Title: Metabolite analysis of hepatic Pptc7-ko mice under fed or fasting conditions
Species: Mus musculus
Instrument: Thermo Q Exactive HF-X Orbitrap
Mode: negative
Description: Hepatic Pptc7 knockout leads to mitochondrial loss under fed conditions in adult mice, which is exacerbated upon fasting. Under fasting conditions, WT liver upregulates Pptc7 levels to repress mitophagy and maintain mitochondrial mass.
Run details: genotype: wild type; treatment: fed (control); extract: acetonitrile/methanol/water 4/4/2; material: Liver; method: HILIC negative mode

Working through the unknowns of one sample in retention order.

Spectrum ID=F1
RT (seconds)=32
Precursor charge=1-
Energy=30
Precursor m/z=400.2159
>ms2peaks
124.006 [999] [C2H6NO3S-] 400.216 [388] [C20H34NO5S- precursor]
Result: Ion formula probably C20H34NO5S-. Class: Fatty Acyls. A better scan would help confirm this. (p = 0.76)

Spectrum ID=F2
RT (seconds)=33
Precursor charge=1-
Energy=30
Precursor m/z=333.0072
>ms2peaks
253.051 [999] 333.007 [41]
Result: The ion is C15H9O7S-. A better scan would help confirm this.

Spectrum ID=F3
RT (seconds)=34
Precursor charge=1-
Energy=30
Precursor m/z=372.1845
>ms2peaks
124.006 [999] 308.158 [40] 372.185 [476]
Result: Candidate ion formulas, none certain: C18H30NO5S-, score 0.33.

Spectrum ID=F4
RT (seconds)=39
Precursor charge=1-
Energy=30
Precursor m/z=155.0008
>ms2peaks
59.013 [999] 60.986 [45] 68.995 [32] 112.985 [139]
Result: Candidate ion formulas, none certain: C3H7O5S-, score 0.61. Top candidate: [M-H]- of C3H8O5S.

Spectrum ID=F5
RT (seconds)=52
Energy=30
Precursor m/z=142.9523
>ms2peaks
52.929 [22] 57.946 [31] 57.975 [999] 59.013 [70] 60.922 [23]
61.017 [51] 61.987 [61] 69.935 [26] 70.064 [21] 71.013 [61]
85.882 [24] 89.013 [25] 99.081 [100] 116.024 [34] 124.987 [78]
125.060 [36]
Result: No confident match or formula.

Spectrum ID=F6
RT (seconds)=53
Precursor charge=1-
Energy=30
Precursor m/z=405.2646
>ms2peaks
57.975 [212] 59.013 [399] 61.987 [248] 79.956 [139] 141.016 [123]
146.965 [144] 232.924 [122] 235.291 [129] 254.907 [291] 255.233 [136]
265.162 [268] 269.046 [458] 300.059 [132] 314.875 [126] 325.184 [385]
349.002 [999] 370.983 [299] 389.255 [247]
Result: Ion formula probably C24H37O5-. Some main peaks are unassigned, so the spectrum may be mixed.

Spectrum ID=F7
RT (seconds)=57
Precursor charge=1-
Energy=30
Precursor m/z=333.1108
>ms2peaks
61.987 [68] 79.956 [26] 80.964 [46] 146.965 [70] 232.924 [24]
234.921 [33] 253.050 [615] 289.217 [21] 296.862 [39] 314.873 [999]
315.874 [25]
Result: The ion is C15H22ClO6-. This ion alone may not settle the call.

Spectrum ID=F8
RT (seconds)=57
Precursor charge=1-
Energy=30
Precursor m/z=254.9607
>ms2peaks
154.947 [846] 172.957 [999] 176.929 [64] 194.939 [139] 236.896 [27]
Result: Reads as inorganic or metal-containing ion. (p = 0.80) The spectrum may be mixed.

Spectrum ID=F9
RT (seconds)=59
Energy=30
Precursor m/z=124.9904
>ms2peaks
96.959 [999] [HO4S-] 124.990 [763] [C2H5O4S- precursor]
Result: C2H5O4S-; most likely C2H6O4S as [M-H]-. No structure assigned. A better scan would help confirm this. (p = 0.78).
Possible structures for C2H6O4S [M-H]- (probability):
Isethionic acid, O=S(=O)(O)CCO (39%)
Ethyl sulfate, CCOS(=O)(=O)O (15%)
something else (46%)

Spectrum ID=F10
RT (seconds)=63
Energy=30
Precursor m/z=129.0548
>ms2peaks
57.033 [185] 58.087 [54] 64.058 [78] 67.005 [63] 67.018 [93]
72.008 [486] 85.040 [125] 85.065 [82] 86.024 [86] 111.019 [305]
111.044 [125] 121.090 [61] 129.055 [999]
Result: Ion formula probably C6H9O3-. A better scan would help confirm this.

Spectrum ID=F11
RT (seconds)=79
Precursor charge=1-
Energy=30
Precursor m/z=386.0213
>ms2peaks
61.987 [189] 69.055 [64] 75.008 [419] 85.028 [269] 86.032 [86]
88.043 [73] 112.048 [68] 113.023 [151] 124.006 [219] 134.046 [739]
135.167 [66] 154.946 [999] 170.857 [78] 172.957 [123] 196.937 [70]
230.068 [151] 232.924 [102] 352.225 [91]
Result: Unassigned.

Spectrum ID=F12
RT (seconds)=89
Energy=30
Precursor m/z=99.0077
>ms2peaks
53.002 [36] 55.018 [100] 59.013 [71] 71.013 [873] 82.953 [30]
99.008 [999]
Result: Losses from the precursor: CO to 71.013, CO2 to 55.018.

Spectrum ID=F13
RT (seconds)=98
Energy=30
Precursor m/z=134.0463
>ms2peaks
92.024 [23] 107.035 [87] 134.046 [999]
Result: Reads as inorganic or metal-containing ion. A better scan would help confirm this. (p = 0.76)

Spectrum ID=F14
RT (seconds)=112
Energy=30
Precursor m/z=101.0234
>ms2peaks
52.022 [56] 59.013 [70] [C2H3O2-] 67.061 [49] 73.029 [127] [C3H5O2-] 101.023 [999] [C4H5O3- precursor]
Result: Ion formula probably C4H5O3-. (p = 0.89)

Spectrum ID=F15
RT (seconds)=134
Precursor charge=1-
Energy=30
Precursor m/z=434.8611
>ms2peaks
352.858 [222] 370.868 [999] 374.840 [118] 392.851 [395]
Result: Reads as inorganic or metal-containing ion. (p = 0.80)
